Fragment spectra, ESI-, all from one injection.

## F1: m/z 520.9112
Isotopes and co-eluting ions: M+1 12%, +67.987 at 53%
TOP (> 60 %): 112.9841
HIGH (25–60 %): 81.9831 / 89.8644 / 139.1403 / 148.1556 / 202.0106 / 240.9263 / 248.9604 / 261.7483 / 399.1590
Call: Likely inorganic or metal-containing ion. Estimated probability 0.65. Retention 164 s. CE 25.

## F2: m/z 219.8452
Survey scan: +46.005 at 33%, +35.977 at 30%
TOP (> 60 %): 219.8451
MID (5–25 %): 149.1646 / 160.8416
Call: Likely inorganic or metal-containing ion. This scan alone may not settle the call. Estimated probability 0.78. Retention 163 s. CE 25.

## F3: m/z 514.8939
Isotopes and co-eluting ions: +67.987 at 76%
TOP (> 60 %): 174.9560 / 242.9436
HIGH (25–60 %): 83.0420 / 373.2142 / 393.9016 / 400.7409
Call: Likely inorganic or metal-containing ion. Estimated probability 0.80. Retention 163 s. CE 25.

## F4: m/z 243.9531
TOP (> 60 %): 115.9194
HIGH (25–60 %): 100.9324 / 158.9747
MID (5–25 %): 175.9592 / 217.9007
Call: Likely inorganic or metal-containing ion. Estimated probability 0.80. Retention 163 s. CE 25.

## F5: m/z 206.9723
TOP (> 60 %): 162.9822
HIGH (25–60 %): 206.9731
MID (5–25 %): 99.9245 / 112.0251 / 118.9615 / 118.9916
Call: Likely inorganic or metal-containing ion. Estimated probability 0.65. Retention 163 s. CE 25.

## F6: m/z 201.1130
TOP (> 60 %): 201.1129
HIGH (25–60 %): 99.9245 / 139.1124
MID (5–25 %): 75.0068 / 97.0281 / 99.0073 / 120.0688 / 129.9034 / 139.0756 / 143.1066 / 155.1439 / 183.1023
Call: No formula scored well. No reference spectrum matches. The spectrum may be mixed. Retention 163 s. CE 25.

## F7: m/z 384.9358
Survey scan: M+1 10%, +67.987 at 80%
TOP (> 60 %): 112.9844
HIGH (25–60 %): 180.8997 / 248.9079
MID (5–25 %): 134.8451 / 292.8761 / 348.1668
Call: Likely inorganic or metal-containing ion. Estimated probability 0.80. Retention 164 s. CE 25.

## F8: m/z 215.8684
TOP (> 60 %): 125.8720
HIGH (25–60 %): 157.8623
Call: Likely inorganic or metal-containing ion. Estimated probability 0.80. Retention 164 s. CE 25.

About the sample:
Species: Homo sapiens
Acquired on: Thermo Q Exactive Orbitrap
Sample: blank injection
Genotype: control shRNA (shNC)
Medium: DMEM with 10% fetal bovine serum
Material: renal cancer cells
Strain: RCC4
Method: negative ion mode
Extract: methanol-chloroform lipid extraction
Data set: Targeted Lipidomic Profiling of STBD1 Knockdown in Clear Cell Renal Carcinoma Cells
